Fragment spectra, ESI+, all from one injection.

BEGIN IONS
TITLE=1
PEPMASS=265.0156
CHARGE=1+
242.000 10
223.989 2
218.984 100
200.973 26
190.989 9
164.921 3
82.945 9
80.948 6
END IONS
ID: Likely metal adduct ion.

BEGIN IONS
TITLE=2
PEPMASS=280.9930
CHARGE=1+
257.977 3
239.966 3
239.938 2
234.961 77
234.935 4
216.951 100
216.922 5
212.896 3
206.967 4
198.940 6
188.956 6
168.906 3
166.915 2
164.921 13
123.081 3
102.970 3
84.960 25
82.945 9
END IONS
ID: Likely inorganic or metal-containing ion.

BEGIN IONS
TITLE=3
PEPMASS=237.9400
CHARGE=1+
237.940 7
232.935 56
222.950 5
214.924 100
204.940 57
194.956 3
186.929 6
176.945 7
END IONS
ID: Likely inorganic or metal-containing ion.

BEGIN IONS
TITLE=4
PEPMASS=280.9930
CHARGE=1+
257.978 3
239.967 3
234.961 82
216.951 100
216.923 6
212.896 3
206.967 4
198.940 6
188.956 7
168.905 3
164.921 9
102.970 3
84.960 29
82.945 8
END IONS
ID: Likely inorganic or metal-containing ion.

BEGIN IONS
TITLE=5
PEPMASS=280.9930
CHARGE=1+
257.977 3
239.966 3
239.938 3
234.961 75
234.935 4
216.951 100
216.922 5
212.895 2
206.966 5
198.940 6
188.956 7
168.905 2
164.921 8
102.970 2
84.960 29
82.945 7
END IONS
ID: Likely inorganic or metal-containing ion.

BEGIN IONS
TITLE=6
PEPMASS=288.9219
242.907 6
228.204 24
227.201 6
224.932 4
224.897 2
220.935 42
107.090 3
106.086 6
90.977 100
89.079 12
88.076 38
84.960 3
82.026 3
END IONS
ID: Likely inorganic or metal-containing ion.

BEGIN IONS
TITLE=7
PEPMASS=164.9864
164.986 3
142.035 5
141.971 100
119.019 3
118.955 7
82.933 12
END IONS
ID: Likely inorganic or metal-containing ion.

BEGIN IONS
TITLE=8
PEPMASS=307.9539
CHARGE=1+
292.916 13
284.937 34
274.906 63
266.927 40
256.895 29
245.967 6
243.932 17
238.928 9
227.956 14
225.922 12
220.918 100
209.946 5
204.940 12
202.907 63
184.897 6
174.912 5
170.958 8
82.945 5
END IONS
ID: Likely inorganic or metal-containing ion.

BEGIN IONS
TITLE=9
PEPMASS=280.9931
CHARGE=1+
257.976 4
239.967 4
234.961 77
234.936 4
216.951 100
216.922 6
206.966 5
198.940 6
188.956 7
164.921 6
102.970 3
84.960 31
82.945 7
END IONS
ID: Likely inorganic or metal-containing ion.

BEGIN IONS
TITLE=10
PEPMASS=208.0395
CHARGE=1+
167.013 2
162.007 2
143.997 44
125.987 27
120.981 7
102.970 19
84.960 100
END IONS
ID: Reads as calcium adduct ion (CaC7H10N3O2+).

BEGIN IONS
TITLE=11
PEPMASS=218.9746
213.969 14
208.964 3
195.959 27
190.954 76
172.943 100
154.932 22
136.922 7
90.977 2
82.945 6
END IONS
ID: Likely inorganic or metal-containing ion.

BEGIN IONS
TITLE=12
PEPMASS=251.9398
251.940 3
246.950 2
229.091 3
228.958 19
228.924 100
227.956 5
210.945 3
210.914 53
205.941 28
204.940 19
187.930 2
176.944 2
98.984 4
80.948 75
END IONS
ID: Likely inorganic or metal-containing ion.

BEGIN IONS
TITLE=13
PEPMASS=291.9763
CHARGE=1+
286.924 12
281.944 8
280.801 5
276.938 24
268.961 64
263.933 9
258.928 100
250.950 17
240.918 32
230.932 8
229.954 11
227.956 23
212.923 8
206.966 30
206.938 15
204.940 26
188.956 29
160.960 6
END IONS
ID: Likely inorganic or metal-containing ion.

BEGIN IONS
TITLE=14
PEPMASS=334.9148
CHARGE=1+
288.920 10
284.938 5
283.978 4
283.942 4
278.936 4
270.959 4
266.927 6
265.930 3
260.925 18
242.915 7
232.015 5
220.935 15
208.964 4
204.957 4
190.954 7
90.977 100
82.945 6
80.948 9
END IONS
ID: Likely inorganic or metal-containing ion.

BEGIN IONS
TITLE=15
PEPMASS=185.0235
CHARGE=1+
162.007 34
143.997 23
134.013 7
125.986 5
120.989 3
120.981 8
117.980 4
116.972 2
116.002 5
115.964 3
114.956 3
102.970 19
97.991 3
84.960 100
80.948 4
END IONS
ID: Reads as calcium adduct ion (CaC5H9N2O3+).

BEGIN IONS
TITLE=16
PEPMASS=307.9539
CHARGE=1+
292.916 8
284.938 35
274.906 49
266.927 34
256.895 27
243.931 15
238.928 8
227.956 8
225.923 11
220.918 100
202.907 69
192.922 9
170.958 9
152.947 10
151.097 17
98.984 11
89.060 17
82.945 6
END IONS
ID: Likely inorganic or metal-containing ion.

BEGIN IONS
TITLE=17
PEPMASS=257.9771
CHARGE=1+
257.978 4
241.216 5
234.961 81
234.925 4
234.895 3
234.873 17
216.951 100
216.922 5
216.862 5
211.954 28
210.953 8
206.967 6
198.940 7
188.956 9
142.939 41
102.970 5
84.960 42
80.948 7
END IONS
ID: Likely inorganic or metal-containing ion.

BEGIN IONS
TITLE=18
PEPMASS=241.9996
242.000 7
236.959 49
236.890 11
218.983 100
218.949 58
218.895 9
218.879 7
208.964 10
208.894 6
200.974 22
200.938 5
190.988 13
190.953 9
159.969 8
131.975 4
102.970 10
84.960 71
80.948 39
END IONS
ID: Likely inorganic or metal-containing ion.

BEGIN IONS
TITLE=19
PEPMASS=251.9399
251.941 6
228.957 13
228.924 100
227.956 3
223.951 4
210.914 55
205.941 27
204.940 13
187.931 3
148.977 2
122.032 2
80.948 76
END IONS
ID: Likely inorganic or metal-containing ion.

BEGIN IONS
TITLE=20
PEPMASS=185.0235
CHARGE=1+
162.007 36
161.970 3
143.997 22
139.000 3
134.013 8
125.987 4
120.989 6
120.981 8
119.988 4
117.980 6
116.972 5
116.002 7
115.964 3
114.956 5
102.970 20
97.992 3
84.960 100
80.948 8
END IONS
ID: Reads as calcium adduct ion (CaC5H9N2O3+).

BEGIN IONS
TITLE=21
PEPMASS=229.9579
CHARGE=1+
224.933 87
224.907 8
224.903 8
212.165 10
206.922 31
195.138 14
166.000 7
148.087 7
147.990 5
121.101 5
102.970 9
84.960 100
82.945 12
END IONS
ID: Likely inorganic or metal-containing ion.

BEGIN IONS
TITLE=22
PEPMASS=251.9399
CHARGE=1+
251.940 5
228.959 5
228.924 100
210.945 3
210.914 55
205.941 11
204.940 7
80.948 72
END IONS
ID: Likely inorganic or metal-containing ion.

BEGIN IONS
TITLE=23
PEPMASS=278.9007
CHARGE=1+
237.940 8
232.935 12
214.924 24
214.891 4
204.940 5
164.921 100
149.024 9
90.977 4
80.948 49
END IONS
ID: Likely inorganic or metal-containing ion.

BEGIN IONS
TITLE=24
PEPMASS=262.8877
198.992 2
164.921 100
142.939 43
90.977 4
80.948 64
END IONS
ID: Likely inorganic or metal-containing ion.

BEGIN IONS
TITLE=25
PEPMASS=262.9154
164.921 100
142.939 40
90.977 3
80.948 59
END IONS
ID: Likely inorganic or metal-containing ion.

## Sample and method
Acquired on: Q Exactive
Study design: Sponge extracts were analyzed by LC-MS in positive mode to look for halogenated metabolites. Samples were run without metal infusion and with post-column infusion of calcium, vanadium and magnesium or of iron, copper and zinc to detect metal adducts.
Run details: run type: blank; method: positive mode, V/Ca/Mg infusion
Title: 06102022 QE pos-mode
Keywords: sponge, metal, halogen
MassIVE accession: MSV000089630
